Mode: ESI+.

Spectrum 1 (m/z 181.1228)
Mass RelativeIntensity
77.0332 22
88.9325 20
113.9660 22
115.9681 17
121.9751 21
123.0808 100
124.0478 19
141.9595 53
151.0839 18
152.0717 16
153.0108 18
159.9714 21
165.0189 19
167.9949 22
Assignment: Best ion formula, uncertain: C11H17O2+. A better scan would help confirm this. Some main peaks are unassigned, so the spectrum may be mixed. Elutes at 222 s.

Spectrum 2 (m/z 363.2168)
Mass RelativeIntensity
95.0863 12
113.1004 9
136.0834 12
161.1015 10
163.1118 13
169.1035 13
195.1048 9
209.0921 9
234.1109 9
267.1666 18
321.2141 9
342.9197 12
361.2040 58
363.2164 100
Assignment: The ion is C21H31O5+. A better scan would help confirm this. Elutes at 225 s.

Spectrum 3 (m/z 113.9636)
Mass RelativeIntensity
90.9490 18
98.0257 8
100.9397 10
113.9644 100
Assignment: Probably not a sample metabolite as such: iron adduct ion, FeC2H4NO+. A better scan would help confirm this. (p = 0.94). Elutes at 231 s.

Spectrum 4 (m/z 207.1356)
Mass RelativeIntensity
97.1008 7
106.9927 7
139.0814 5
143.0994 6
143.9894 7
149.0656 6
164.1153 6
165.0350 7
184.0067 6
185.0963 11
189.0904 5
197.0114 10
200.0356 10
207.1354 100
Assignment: Best ion formula, uncertain: C11H20NaO2+. This ion alone may not settle the call. Elutes at 244 s.

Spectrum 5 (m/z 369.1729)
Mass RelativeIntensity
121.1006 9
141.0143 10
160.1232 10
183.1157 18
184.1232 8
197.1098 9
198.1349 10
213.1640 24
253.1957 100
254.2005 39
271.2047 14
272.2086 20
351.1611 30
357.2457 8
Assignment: The ion is C19H29O5S+. Some main peaks are unassigned, so the spectrum may be mixed. Elutes at 261 s.

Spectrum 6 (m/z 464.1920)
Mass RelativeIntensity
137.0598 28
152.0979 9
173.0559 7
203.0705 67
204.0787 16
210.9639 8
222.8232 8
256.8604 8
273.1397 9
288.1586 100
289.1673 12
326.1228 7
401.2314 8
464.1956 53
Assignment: Precursor loses C6H8O6 to 288.1586. Fragments with one fitting formula: 173.0559 C6H9N2O4+, 137.0598 C8H9O2+. Elutes at 217 s.

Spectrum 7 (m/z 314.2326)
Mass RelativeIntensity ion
85.0278 27 C4H5O2+
86.0319 1
135.1162 2 C10H15+
144.0989 1
153.1286 2
255.1612 5
256.1713 2
314.2332 100 C17H32NO4+ (precursor)
Assignment: The ion is C17H32NO4+. A better scan would help confirm this. (p = 0.97). Elutes at 265 s.

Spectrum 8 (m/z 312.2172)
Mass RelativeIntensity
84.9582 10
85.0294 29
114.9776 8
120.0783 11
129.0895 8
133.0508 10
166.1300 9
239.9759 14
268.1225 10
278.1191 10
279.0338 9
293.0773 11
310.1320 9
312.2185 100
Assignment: Fragments with one fitting formula: 133.0508 C6H5N4+. Elutes at 234 s.

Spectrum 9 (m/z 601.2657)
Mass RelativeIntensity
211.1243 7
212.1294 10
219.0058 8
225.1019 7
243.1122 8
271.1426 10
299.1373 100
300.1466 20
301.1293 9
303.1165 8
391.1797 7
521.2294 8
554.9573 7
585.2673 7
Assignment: Best ion formula, uncertain: C33H37N4O7+. Elutes at 266 s.

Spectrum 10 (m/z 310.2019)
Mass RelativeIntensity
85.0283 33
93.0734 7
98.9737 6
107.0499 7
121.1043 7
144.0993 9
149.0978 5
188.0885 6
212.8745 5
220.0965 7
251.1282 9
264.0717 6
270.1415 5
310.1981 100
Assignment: Precursor loses C3H9N to 251.1282. Fragments with one fitting formula: 85.0283 C4H5O2+. Elutes at 221 s.

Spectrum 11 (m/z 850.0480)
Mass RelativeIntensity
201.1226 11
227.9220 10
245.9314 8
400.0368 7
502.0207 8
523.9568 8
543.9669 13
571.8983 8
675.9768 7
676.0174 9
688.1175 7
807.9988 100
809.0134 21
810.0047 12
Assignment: Precursor loses C3H6 to 807.9988. Elutes at 242 s.

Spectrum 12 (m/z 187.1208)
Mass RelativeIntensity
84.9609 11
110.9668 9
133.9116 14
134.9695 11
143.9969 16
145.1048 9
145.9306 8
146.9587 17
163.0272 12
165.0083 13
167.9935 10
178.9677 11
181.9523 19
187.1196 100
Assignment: The ion is C10H16N2Na+. This ion alone may not settle the call. Some main peaks are unassigned, so the spectrum may be mixed. Elutes at 272 s.

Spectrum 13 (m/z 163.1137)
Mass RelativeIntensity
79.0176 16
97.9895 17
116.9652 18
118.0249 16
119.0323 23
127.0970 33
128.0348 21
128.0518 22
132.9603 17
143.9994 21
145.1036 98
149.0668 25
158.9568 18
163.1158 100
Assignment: Precursor loses H2O to 145.1036. Elutes at 237 s.

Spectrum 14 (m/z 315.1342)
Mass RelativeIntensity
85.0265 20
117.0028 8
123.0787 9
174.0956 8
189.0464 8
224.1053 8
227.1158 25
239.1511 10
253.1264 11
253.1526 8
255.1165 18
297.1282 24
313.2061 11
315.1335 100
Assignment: Best ion formula, uncertain: C17H19N2O4+. Elutes at 262 s.

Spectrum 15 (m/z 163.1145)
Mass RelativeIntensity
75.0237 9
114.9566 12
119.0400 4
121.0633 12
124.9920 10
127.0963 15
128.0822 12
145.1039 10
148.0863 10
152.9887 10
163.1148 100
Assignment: Best ion formula, uncertain: C8H19OS+. A better scan would help confirm this. Elutes at 244 s.

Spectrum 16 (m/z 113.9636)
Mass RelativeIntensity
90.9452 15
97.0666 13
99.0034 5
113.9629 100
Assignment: Probably not a sample metabolite as such: iron adduct ion, FeC2H4NO+. A better scan would help confirm this. (p = 0.94). Elutes at 218 s.

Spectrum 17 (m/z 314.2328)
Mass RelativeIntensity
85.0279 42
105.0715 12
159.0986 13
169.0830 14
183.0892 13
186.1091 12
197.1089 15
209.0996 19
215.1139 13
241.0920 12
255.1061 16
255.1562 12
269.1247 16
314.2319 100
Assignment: Best ion formula, uncertain: C17H32NO4+. Elutes at 261 s.

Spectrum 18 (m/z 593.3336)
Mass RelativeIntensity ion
184.0878 16 C13H12O+•
211.1201 22 C11H17NO3+•
285.1578 18 C14H23NO5+•
343.1691 100 C24H23O2+
344.1716 80 C19H24N2O4+•
345.1817 19 C19H25N2O4+
346.1856 20 C14H26N4O6+•
445.8991 13
468.0921 18
468.2502 20
471.2668 16
513.4766 20
565.9606 13
591.3257 57
Assignment: Best ion formula, uncertain: C33H45N4O6+. Likely class: Tetrapyrroles and derivatives. (p = 0.66). Elutes at 228 s.
Possible structures for C33H44N4O6 [M+H]+ (probability): Urobilinogen, CCC1=C(C)C(Cc2[nH]c(Cc3[nH]c(CC4NC(=O)C(C)=C4CC)c(C)c3CCC(=O)O)c(CCC(=O)O)c2C)NC1=O: 46%; something else: 54%

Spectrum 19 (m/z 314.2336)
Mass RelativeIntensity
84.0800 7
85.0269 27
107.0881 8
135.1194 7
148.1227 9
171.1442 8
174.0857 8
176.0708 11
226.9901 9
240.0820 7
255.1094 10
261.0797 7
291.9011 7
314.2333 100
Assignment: Best ion formula, uncertain: C17H32NO4+. A better scan would help confirm this. Elutes at 260 s.

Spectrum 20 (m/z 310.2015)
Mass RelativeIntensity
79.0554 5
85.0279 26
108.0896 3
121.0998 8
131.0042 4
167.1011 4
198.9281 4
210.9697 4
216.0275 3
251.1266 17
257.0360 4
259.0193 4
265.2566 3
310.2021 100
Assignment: The ion is C17H28NO4+. Elutes at 223 s.

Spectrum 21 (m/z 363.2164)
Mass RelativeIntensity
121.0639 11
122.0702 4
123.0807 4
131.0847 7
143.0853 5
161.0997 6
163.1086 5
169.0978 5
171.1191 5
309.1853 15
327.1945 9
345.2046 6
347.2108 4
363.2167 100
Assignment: The ion is C21H31O5+. Elutes at 224 s.

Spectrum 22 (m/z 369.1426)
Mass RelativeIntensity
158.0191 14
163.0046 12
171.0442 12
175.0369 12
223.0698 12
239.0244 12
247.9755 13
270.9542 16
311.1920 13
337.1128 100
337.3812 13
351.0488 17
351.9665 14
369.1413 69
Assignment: Best ion formula, uncertain: C18H22N2NaO5+. This ion alone may not settle the call. Elutes at 252 s.

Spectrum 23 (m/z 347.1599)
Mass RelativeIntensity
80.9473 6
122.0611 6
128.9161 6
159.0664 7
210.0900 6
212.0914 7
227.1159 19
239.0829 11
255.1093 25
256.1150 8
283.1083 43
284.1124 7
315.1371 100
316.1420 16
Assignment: Best ion formula, uncertain: C18H23N2O5+. A better scan would help confirm this. Some main peaks are unassigned, so the spectrum may be mixed. Elutes at 253 s.

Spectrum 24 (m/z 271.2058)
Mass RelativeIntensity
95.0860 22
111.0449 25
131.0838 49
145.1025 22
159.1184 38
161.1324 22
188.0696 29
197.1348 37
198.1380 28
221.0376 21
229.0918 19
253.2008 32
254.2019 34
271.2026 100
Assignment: Fragments with one fitting formula: 161.1324 C12H17+, 95.0860 C7H11+. Elutes at 261 s.

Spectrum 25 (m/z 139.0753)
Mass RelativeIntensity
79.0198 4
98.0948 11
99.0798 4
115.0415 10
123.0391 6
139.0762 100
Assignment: Ion C8H11O2+, likely [M+H]+ of C8H10O2; structure open. Elutes at 217 s.

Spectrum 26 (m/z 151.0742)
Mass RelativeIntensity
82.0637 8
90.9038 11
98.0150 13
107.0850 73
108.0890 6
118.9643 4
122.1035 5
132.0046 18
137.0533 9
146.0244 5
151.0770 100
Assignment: Precursor loses CO2 to 107.0850. Fragments with one fitting formula: 107.0850 C8H11+. Elutes at 245 s.

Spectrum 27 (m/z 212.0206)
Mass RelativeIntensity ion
81.0694 10 C6H9+
102.9665 9 C3H3S2+
136.0188 12
146.9923 9 C5H7OS2+ loss of C4H3N
166.9796 9
166.9985 10 C8H7S2+ loss of CH3NO
167.9938 71 C7H6NS2+ loss of C2H4O
168.9950 21
176.0204 11
179.0818 9
189.0086 10
194.0095 39 C9H8NS2+ loss of H2O
195.9955 18
212.0193 100 C9H10NOS2+ (precursor)
Assignment: [M+H]+ of C9H9NOS2; best candidate, uncertain: 2-(1,3-benzothiazol-2-ylsulfanyl)ethanol, OCCSc1nc2ccccc2s1. Likely class: Benzothiazoles. A better scan would help confirm this. (p = 0.66). Elutes at 235 s.
Possible structures for C9H9NOS2 [M+H]+ (probability): 2-(1,3-benzothiazol-2-ylsulfanyl)ethanol, OCCSc1nc2ccccc2s1: 66%; 1-(1,3-benzothiazol-2-ylsulfanyl)ethanol, CC(O)Sc1nc2ccccc2s1: 3%; 2-(2,1-benzothiazol-3-ylsulfanyl)ethanol, OCCSc1snc2ccccc12: 3%; something else: 28%

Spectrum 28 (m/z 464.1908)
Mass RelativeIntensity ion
80.9460 8
136.0759 8 C8H10NO+
147.1114 9
203.0706 76 C12H11O3+
211.1515 14
253.1938 10 C19H25+
271.2123 15
272.2086 9
288.1596 100 C17H22NO3+
289.1626 18
447.2341 12
447.8469 8
448.2453 12
453.7550 11
Assignment: Best ion formula, uncertain: C23H30NO9+. (p = 0.80). Elutes at 226 s.

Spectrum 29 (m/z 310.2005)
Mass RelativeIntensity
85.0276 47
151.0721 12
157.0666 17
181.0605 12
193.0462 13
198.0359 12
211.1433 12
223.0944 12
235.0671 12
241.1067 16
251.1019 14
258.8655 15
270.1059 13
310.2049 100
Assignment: Not annotated. Elutes at 220 s.

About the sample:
Sample origin: Homo sapiens
MS platform: maXis 4G
Preparation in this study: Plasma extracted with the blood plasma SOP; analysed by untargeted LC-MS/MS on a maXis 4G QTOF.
Material: blood plasma
Clinical group: liver cirrhosis
Dataset: Nobel twin study blood plasma
